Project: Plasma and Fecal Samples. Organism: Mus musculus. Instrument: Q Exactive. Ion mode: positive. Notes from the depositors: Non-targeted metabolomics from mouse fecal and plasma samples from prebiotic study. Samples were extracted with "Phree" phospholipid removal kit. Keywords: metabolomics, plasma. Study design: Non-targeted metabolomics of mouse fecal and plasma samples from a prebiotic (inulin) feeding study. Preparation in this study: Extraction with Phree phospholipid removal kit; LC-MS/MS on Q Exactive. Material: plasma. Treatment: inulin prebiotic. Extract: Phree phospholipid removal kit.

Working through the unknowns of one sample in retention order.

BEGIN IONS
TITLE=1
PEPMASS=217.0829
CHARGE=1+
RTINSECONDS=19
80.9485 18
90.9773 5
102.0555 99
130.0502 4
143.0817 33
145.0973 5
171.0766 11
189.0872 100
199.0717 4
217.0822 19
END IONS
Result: Likely formula C8H12N2O5 ([M+H]+, ion C8H13N2O5+). Estimated probability 0.86.
Peak assignments: 217.0822 precursor | 189.0872 C7H13N2O4+ | 171.0766 C7H11N2O3+ | 145.0973 C6H13N2O2+ | 143.0817 C6H11N2O2+ | 102.0555 C4H8NO2+
Chance of each structure: 2-[4-(carboxymethyl)-3-oxopiperazin-1-yl]acetic acid, O=C(O)CN1CCN(CC(=O)O)C(=O)C1 as [M+H]+: 22% | Ethylenediaminetriacetic acid, O=C(O)CNCCN(CC(=O)O)CC(=O)O as [M+H-H2O]+: 11% | not listed: 67%

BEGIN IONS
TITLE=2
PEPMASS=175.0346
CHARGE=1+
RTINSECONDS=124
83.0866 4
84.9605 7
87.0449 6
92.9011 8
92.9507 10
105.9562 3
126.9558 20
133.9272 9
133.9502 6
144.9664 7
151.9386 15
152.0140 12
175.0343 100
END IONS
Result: Reads as inorganic or metal-containing ion. Estimated probability 0.80.

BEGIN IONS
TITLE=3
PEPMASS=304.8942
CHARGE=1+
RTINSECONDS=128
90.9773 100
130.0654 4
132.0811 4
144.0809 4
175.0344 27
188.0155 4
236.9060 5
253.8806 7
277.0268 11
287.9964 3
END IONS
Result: Reads as inorganic or metal-containing ion. This scan alone may not settle the call. Estimated probability 0.78.

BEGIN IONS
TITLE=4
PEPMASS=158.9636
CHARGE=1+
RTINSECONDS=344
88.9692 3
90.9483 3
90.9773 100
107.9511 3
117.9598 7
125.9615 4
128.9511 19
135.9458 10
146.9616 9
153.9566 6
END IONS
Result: Reads as inorganic or metal-containing ion. Estimated probability 0.80.

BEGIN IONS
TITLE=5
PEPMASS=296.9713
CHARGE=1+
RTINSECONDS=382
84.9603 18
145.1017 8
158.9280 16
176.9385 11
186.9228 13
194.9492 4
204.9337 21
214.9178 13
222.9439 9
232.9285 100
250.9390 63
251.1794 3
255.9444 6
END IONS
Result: Reads as inorganic or metal-containing ion. Estimated probability 0.80.

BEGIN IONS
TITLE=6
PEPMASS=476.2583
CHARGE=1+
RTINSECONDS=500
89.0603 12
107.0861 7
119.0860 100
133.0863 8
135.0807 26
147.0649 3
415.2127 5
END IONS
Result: Low-mass fragments fit 135.0807 C9H11O+, 133.0863 C6H13O3+, 119.0860 C9H11+, 107.0861 C8H11+, 89.0603 C4H9O2+.

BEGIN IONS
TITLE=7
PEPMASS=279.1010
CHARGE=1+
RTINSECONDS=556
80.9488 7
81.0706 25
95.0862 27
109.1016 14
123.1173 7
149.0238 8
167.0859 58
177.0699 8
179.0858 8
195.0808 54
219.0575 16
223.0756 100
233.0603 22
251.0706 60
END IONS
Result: Formula candidates: C10H19N2O5S+ (89% of fragment height); C13H16ClN4O+ (60% of fragment height). Mass differences fit C2H4 to 251.0706, C2H6O to 233.0603. Low-mass fragments fit 123.1173 C9H15+, 109.1016 C8H13+, 95.0862 C7H11+, 81.0706 C6H9+.

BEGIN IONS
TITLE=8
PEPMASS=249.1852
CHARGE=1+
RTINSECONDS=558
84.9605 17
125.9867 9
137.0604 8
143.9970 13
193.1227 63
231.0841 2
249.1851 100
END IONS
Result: [M+H]+ of C16H24O2, probably 3',5'-Bis(tert-butyl)-4'-hydroxyacetophenone, CC(=O)c1cc(C(C)(C)C)c(O)c(C(C)(C)C)c1. Estimated probability 0.78.
Peak assignments: 249.1851 precursor | 193.1227 C12H17O2+ (*c1cc(C(C)=O)cc(C(C)(C)C)c1O) | 137.0604 C8H9O2+
Chance of each structure for C16H24O2 [M+H]+: 3',5'-Bis(tert-butyl)-4'-hydroxyacetophenone, CC(=O)c1cc(C(C)(C)C)c(O)c(C(C)(C)C)c1: 78% | 1-(3,5-dibutyl-4-hydroxyphenyl)ethanone, CCCCc1cc(C(C)=O)cc(CCCC)c1O: 5% | not listed: 17%

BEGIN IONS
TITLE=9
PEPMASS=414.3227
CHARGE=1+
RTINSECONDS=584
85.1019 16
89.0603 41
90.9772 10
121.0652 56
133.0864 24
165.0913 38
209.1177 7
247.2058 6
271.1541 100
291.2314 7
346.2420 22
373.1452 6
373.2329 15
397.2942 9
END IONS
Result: Likely formula C23H40O5 ([M+NH4]+, ion C23H44NO5+). Estimated probability 0.98.
Peak assignments: 271.1541 C14H23O5+ | 209.1177 C12H17O3+ | 165.0913 C10H13O2+ | 121.0652 C8H9O+ | 85.1019 C6H13+
Chance of each structure for C23H40O5 [M+NH4]+: CCCCCCC(C)(C)c1ccc(OCCOCCOCCOCCO)cc1: 30% | not listed: 70%

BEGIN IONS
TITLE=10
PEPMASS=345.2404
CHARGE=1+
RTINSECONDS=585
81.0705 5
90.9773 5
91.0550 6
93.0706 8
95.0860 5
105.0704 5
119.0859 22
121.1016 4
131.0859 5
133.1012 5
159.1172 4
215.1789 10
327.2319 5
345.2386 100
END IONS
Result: Low-mass fragments fit 133.1012 C10H13+, 131.0859 C10H11+, 121.1016 C9H13+, 119.0859 C9H11+, 105.0704 C8H9+, 95.0860 C7H11+, 93.0706 C7H9+, 91.0550 C7H7+, 81.0705 C6H9+.

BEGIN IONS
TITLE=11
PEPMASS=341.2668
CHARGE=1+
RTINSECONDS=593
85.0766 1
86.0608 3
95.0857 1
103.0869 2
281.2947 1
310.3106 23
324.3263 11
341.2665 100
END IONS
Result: The ion is C18H38NaO4+. Another ion of the same compound would help confirm this.

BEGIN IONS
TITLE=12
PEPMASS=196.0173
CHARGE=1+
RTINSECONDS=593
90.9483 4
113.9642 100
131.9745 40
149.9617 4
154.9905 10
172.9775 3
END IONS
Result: Reads as inorganic or metal-containing ion. Estimated probability 0.80.

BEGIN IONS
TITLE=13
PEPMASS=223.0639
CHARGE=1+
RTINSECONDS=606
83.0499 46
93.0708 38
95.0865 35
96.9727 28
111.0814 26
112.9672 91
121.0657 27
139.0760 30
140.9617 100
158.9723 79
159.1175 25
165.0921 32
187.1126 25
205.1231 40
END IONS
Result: Low-mass fragments fit 121.0657 C8H9O+, 83.0499 C5H7O+.

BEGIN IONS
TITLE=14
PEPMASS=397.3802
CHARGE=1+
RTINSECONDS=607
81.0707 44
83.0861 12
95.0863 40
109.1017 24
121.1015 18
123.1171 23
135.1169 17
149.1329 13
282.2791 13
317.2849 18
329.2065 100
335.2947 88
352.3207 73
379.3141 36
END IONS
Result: Low-mass fragments fit 149.1329 C11H17+, 135.1169 C10H15+, 123.1171 C9H15+, 121.1015 C9H13+, 109.1017 C8H13+, 95.0863 C7H11+, 83.0861 C6H11+.

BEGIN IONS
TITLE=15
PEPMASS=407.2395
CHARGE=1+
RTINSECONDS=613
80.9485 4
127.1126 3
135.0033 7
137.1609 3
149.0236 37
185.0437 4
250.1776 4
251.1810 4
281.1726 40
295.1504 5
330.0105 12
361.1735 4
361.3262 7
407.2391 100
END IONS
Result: Low-mass fragments fit 127.1126 C8H15O+.

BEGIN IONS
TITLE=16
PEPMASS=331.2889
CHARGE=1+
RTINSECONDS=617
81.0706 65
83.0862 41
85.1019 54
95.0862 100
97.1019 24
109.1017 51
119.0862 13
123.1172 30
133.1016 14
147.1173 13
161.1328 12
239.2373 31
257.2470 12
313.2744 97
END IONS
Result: Low-mass fragments fit 123.1172 C9H15+, 119.0862 C9H11+, 109.1017 C8H13+, 97.1019 C7H13+, 95.0862 C7H11+, 85.1019 C6H13+, 83.0862 C6H11+, 81.0706 C6H9+.

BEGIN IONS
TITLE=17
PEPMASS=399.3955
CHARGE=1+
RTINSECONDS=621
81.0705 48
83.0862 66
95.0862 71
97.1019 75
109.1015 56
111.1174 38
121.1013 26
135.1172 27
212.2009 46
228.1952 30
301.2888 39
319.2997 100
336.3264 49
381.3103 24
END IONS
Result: Formula candidates: C24H51N2O2+ (75% of fragment height). Low-mass fragments fit 135.1172 C10H15+, 121.1013 C9H13+, 111.1174 C8H15+, 109.1015 C8H13+, 97.1019 C7H13+, 95.0862 C7H11+, 83.0862 C6H11+, 81.0705 C6H9+.

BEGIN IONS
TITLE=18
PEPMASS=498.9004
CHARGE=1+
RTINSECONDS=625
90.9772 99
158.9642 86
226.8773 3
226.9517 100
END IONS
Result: Likely salt cluster ion: C7H3O10F6Na6+. Estimated probability 0.96.

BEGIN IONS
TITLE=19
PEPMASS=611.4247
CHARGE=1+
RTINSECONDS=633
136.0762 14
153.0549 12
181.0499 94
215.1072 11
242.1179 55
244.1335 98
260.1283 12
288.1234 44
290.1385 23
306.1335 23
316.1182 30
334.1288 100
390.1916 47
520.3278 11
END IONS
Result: Low-mass fragments fit 153.0549 C8H9O3+, 136.0762 C8H10NO+.

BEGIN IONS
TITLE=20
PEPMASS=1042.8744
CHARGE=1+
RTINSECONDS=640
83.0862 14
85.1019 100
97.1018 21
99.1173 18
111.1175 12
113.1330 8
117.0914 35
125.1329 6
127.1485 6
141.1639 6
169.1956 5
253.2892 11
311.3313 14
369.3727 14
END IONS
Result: Likely formula C57H116O14 ([M+NH4]+, ion C57H120NO14+). Estimated probability 0.77.
Peak assignments: 369.3727 C24H49O2+ | 311.3313 C21H43O+ | 253.2892 C18H37+ | 169.1956 C12H25+ | 141.1639 C10H21+ | 127.1485 C9H19+ | 125.1329 C9H17+ | 117.0914 C6H13O2+ | 113.1330 C8H17+ | 111.1175 C8H15+ | 99.1173 C7H15+ | 97.1018 C7H13+ | 85.1019 C6H13+ | 83.0862 C6H11+
Chance of each structure for C57H116O14 [M+NH4]+: CCCCCCCCCCCCCCCCCCOCC(C)OCC(C)OCC(C)OCC(C)OCC(C)OCC(C)OCC(C)OCC(C)OCC(C)OCC(C)OCC(C)OCC(C)OCC(C)O (in silico): 18% | not listed: 82%

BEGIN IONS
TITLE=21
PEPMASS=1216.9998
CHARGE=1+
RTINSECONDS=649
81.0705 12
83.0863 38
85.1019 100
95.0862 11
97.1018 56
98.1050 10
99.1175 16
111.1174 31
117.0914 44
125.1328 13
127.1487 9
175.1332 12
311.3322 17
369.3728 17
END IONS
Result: Low-mass fragments fit 127.1487 C9H19+, 125.1328 C9H17+, 117.0914 C6H13O2+, 111.1174 C8H15+, 99.1175 C7H15+, 97.1018 C7H13+, 95.0862 C7H11+, 85.1019 C6H13+, 83.0863 C6H11+, 81.0705 C6H9+.

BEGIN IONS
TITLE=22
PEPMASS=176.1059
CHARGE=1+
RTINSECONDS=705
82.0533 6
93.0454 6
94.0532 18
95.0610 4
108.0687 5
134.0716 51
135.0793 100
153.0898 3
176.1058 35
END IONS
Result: Low-mass fragments fit 134.0716 C7H8N3+.

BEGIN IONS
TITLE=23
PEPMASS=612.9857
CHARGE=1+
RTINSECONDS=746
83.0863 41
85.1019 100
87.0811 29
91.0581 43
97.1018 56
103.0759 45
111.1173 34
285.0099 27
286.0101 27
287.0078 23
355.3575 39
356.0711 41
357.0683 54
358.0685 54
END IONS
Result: Low-mass fragments fit 111.1173 C8H15+, 103.0759 C5H11O2+, 97.1018 C7H13+, 87.0811 C5H11O+, 85.1019 C6H13+, 83.0863 C6H11+.

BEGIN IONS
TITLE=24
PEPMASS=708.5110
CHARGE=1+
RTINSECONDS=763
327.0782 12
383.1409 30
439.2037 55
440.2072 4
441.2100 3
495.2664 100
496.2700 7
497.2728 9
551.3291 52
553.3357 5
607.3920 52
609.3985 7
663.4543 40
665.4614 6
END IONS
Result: Formula candidates: C46H66N3O3+ (68% of fragment height). Mass differences fit C2H7N to 663.4543.

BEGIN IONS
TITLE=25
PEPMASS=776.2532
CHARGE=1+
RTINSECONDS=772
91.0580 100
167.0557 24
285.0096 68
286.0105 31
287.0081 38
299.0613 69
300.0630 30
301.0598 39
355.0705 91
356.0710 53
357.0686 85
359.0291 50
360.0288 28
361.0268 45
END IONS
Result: Reads as siloxane background ion. Estimated probability 0.95.

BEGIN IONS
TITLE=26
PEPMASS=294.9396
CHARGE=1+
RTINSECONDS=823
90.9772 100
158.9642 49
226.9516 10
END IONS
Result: Reads as inorganic or metal-containing ion. Estimated probability 0.80.

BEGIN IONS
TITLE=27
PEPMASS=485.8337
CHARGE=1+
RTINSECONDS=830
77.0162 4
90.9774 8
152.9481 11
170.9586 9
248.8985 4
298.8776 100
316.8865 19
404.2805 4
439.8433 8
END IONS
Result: Reads as inorganic or metal-containing ion. Estimated probability 0.80.

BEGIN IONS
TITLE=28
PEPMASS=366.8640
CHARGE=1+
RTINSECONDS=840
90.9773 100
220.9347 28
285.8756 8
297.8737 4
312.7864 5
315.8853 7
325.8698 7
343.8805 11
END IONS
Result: Reads as inorganic or metal-containing ion. Estimated probability 0.80.
